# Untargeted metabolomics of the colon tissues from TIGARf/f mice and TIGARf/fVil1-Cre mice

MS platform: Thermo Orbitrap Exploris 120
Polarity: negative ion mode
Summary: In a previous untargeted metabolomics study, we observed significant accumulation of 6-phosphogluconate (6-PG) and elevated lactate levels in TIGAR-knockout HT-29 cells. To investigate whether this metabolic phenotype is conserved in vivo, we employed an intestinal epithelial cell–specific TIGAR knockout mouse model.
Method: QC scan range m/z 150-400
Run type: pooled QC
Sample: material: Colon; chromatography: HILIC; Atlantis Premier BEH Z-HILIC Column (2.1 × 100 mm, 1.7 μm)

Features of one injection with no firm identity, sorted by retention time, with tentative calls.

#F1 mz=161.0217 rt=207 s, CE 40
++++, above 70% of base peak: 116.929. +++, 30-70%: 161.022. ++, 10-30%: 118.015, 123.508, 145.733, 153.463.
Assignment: Tentative composition C5HN6O-. A better scan would help confirm this. Some main peaks are unassigned, so the spectrum may be mixed. The spectrum may be mixed.

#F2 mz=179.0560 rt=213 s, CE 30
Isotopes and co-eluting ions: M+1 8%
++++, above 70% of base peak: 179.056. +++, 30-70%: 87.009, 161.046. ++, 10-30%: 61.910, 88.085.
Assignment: Ion C6H11O6-, likely [M-H]- of C6H12O6; structure open.
Structure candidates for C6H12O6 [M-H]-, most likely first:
  myo-Inositol, OC1C(O)C(O)C(O)C(O)C1O (0.34)
  3-deoxy-arabino-hexonic acid, O=C(O)C(O)CC(O)C(O)CO (0.04)
  other (0.62)
Peak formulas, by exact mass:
  179.056: C6H11O6- (precursor)
  161.046: C6H9O5-
  87.009: C3H3O3-

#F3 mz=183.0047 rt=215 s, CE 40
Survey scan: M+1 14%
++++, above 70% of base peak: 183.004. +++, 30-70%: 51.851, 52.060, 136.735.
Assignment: The ion is C6H3N2O5-. A better scan would help confirm this.
